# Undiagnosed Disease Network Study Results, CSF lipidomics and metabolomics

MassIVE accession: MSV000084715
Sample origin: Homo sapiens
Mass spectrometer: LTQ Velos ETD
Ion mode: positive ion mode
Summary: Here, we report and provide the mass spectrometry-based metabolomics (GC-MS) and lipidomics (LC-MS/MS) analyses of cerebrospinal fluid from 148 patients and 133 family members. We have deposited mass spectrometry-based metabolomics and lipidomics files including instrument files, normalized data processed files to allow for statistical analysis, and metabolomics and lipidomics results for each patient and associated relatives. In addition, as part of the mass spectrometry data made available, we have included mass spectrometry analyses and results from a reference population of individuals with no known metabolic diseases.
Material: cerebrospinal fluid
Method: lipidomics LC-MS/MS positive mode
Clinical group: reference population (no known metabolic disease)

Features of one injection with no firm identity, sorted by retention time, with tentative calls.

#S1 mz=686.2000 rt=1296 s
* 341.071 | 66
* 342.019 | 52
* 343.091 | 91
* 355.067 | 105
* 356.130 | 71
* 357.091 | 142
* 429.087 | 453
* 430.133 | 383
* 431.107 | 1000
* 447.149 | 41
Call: Likely siloxane background ion. A better scan would help confirm this.

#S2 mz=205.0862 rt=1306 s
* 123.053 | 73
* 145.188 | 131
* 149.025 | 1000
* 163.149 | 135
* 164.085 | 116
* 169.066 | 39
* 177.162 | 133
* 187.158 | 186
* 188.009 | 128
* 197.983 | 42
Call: Ion formula probably C12H13O3+. A better scan would help confirm this.

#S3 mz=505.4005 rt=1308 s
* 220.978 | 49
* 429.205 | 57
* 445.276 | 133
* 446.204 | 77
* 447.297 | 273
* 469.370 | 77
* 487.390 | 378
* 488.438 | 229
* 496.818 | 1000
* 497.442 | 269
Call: Ion formula probably C30H53N2O4+. A better scan would help confirm this. Much of the strong signal is not assigned to this ion.

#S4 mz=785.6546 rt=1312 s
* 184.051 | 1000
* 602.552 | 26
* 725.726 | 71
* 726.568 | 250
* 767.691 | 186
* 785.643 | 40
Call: Ion formula C45H90N2O6P+; adduct and structure open. A better scan would help confirm this.

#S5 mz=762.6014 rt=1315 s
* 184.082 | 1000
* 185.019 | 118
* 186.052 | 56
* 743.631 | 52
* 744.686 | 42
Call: Ion formula probably C42H85NO8P+. A better scan would help confirm this.

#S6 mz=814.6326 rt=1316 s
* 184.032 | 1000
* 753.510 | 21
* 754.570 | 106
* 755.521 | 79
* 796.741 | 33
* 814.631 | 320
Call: Likely formula C46H88NO8P ([M+H]+, ion C46H89NO8P+). A better scan would help confirm this.

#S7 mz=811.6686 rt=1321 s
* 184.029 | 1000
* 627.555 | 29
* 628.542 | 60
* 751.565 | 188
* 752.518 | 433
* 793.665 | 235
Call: A weak lead: SM 42:3;O2, C47H91N2O6P, [M+H]+. A better scan would help confirm this.
Annotated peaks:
- 628.542: C37H75NO4P+
- 184.029: C8H9O3P+•

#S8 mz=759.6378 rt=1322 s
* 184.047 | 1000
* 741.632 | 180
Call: Ion formula probably C43H88N2O6P+. A better scan would help confirm this.

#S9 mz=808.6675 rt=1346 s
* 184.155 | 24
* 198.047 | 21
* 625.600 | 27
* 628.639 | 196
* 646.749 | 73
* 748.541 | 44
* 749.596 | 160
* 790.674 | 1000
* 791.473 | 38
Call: Ion formula probably C48H90NO8+. A better scan would help confirm this. Much of the strong signal is not assigned to this ion.

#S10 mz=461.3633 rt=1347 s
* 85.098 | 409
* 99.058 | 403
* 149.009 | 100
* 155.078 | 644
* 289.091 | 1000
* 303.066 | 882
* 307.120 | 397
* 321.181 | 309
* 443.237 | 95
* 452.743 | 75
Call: Ion formula C29H49O4+; adduct and structure open. A better scan would help confirm this. Much of the strong signal is not assigned to this ion.

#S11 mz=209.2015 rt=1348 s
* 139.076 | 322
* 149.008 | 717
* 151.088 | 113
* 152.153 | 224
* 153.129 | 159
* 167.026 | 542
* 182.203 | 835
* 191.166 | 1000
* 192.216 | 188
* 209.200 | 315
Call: Ion formula C13H25N2+; adduct and structure open. A better scan would help confirm this. Much of the strong signal is not assigned to this ion.

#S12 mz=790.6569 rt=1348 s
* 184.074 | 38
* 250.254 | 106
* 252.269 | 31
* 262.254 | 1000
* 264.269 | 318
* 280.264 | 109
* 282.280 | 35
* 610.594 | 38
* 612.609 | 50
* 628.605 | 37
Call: A weak lead: HexCer 42:3;O2, C48H89NO8, [M+H-H2O]+.
Annotated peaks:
- 612.609: C42H78NO+
- 280.264: C18H34NO+
- 264.269: C18H34N+
- 262.254: C18H32N+
- 250.254: C17H32N+

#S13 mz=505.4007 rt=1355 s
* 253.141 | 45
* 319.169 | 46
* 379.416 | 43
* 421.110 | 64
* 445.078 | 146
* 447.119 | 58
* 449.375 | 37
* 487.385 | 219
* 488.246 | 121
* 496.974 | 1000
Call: Ion formula probably C30H53N2O4+. A better scan would help confirm this. Much of the strong signal is not assigned to this ion.

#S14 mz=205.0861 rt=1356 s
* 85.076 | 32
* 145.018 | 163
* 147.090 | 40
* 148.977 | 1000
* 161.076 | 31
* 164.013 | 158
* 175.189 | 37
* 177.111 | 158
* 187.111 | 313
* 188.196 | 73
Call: Ion formula probably C12H13O3+. A better scan would help confirm this. Much of the strong signal is not assigned to this ion.

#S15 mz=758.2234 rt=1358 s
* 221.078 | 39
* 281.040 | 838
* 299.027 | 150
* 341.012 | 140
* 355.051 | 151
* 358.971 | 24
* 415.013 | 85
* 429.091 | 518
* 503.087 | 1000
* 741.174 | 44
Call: Likely siloxane background ion. A better scan would help confirm this.
